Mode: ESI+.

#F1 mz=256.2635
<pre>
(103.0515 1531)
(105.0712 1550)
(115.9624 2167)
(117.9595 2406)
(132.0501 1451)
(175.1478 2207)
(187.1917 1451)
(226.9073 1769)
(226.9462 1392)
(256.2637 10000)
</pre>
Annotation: Ion formula probably C16H34NO+. This scan alone may not settle the call. Much of the strong signal is not assigned to this ion. tR 10.6 min.

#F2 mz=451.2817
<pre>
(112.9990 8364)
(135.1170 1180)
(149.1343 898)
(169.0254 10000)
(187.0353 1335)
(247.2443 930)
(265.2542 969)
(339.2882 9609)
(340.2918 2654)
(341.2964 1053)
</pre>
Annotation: [M+H]+ of C22H43O7P; a weak lead is CCCCCCCCC=CCCCCCCCC(=O)OCC(O)COP(=O)(O)OC or something close to it. Likely class: Glycerophospholipids. tR 10.6 min.
Annotated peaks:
m/z 112.9990 CH6O4P+
m/z 135.1170 C10H15+
m/z 169.0254 C4H10O5P+
m/z 187.0353 C4H12O6P+
m/z 339.2882 C21H39O3+ (loss of CH5O4P)
Ranked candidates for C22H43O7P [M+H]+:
CCCCCCCCC=CCCCCCCCC(=O)OCC(O)COP(=O)(O)OC 50%
CCCCCCCCC=CCCCCCCCC(=O)OC(CO)COP(=O)(O)OC 8%
other 42%

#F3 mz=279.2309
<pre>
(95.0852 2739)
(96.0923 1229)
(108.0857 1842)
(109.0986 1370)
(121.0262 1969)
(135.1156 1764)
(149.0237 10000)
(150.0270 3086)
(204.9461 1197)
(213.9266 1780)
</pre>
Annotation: Ion formula probably C18H31O2+. Much of the strong signal is not assigned to this ion. tR 10.7 min.

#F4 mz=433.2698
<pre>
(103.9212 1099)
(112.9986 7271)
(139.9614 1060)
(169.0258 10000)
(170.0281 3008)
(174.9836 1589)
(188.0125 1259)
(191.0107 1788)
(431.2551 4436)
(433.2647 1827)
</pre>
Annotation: Ion formula probably C22H42O6P+. tR 10.8 min.
Annotated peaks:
m/z 112.9986 CH6O4P+
m/z 169.0258 C4H10O5P+

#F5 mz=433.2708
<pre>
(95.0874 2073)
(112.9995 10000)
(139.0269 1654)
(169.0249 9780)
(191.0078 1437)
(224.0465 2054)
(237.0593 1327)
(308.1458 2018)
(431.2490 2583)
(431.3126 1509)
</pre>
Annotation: Ion formula probably C22H42O6P+. This scan alone may not settle the call. Much of the strong signal is not assigned to this ion. tR 10.9 min.

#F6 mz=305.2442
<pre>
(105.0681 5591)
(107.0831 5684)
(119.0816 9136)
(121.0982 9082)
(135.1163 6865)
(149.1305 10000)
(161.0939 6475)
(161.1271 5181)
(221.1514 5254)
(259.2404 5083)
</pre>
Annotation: Ion formula probably C20H33O2+. This scan alone may not settle the call. Much of the strong signal is not assigned to this ion. tR 11.1 min.

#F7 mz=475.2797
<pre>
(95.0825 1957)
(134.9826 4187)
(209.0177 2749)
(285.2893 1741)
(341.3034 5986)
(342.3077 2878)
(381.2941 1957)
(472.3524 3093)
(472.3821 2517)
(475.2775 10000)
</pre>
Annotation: Likely formula C22H45O7P ([M+Na]+, ion C22H45NaO7P+). tR 11.4 min.

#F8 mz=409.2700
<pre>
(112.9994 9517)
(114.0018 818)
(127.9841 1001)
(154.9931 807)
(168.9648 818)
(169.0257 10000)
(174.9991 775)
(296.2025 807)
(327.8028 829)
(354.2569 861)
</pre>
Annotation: Unassigned. tR 11.5 min.

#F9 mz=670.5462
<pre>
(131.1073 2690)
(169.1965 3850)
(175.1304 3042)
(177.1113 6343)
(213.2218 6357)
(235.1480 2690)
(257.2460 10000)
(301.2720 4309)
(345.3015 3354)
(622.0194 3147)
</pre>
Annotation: Fragments with one fitting formula: 131.1073 C7H15O2+. tR 11.7 min.

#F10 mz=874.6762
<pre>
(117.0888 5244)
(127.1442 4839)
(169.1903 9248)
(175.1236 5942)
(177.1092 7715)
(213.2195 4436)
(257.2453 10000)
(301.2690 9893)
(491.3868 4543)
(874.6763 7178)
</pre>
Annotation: No confident match or formula. tR 12.1 min.

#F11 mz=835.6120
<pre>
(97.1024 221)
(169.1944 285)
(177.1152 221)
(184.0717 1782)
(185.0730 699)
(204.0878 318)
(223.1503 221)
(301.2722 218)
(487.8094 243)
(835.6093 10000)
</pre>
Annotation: Ion formula probably C44H88N2O10P+. Another ion of the same compound would help confirm this. tR 12.2 min.
Annotated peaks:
m/z 169.1944 C12H25+
m/z 184.0717 C5H15NO4P+
m/z 204.0878 C8H14NO5+
m/z 301.2722 C18H37O3+
m/z 835.6093 C44H88N2O10P+ precursor

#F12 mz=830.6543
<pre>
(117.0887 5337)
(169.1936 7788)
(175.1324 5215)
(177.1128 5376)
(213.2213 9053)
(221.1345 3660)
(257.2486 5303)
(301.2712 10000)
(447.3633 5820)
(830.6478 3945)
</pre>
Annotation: Fragments with one fitting formula: 169.1936 C12H25+. tR 12.2 min.

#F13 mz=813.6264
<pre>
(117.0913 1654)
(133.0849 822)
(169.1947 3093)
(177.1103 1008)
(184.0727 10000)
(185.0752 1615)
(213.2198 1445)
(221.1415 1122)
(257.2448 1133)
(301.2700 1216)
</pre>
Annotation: Fragments with one fitting formula: 169.1947 C12H25+. tR 12.2 min.

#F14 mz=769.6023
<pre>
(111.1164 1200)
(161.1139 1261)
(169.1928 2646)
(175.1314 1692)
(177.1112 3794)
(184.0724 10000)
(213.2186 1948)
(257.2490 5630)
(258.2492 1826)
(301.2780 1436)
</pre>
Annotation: Fragments with one fitting formula: 111.1164 C8H15+. tR 12.3 min.

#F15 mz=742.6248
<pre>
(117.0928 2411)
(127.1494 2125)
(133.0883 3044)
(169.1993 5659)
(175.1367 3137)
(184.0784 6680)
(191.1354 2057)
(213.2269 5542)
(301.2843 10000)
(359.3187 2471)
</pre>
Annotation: Not annotated. tR 12.5 min.

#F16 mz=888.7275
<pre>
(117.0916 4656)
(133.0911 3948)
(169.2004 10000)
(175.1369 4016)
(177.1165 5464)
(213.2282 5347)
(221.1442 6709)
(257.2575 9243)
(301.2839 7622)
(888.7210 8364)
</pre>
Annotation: Fragments with one fitting formula: 117.0916 C6H13O2+. tR 12.5 min.

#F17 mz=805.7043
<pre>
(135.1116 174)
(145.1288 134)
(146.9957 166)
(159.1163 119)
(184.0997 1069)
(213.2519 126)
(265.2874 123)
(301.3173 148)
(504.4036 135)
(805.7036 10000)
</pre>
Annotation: Fragments with one fitting formula: 159.1163 C12H15+, 135.1116 C5H15N2O2+. tR 12.7 min.

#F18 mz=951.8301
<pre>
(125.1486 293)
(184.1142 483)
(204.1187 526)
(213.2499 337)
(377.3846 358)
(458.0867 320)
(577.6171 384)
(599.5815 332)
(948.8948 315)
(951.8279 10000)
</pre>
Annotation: Ion formula probably C60H112NaO6+. Another ion of the same compound would help confirm this. tR 12.7 min.

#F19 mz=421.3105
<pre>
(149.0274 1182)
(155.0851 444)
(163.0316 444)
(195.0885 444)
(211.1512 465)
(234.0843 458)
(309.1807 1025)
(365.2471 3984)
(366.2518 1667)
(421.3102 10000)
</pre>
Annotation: Losses from the precursor: C4H8 to 365.2471. Fragments with one fitting formula: 155.0851 C12H11+. tR 13.6 min.

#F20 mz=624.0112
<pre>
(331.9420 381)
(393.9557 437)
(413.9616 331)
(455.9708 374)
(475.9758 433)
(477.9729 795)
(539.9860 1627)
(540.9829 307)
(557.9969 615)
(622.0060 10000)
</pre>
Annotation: Reads as inorganic or metal-containing ion. tR 14.3 min.

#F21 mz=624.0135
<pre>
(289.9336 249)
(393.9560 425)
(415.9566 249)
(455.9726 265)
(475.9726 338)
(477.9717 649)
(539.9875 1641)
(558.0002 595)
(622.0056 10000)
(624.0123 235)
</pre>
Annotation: Reads as inorganic or metal-containing ion. tR 14.4 min.

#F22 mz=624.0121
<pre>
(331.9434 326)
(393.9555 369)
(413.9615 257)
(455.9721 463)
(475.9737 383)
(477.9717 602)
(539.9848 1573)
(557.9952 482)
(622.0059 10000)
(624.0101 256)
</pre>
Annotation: Reads as inorganic or metal-containing ion. tR 14.4 min.

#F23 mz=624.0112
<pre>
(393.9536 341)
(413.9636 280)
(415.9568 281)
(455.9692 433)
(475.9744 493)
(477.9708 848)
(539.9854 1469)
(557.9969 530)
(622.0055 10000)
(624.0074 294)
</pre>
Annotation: Reads as inorganic or metal-containing ion. tR 14.5 min.

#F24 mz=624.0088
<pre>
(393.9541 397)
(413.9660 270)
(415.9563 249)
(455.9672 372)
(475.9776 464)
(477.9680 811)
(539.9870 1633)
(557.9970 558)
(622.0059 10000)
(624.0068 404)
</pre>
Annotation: Reads as inorganic or metal-containing ion. tR 14.7 min.

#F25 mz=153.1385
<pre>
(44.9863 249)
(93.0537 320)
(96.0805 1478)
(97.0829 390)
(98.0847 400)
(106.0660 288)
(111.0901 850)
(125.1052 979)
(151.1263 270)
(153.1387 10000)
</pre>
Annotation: Composition C9H17N2+; not identified further. tR 16.2 min.

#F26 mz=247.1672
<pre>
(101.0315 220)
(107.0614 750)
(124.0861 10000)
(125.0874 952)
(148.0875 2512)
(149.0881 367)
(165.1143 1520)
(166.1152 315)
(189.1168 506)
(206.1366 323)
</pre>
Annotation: Ion formula probably C12H19N6+. tR 16.3 min.
Annotated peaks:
m/z 107.0614 C6H7N2+ (loss of C6H12N4)
m/z 124.0861 C6H10N3+ (loss of C6H9N3)
m/z 148.0875 C8H10N3+ (loss of C4H9N3)
m/z 165.1143 C8H13N4+ (loss of C4H6N2)

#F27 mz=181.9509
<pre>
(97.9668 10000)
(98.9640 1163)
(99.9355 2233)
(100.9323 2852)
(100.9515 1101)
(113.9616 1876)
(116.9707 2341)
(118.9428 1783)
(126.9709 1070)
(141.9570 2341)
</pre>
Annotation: Reads as inorganic or metal-containing ion. This scan alone may not settle the call. tR 16.5 min.

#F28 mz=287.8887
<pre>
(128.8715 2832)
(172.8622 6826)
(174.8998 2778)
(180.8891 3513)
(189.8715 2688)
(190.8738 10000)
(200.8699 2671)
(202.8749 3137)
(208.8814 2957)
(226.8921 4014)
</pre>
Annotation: Ion formula probably C4H5Cl2KNO5S+. tR 16.8 min.

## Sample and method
Source: Homo sapiens
Instrument: maXis
Preparation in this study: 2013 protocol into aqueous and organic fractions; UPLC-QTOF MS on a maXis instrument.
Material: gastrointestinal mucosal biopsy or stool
Method: aqueous extract, maXis
Study: Human dataset
Tags: Human, Gastrointestinal tract
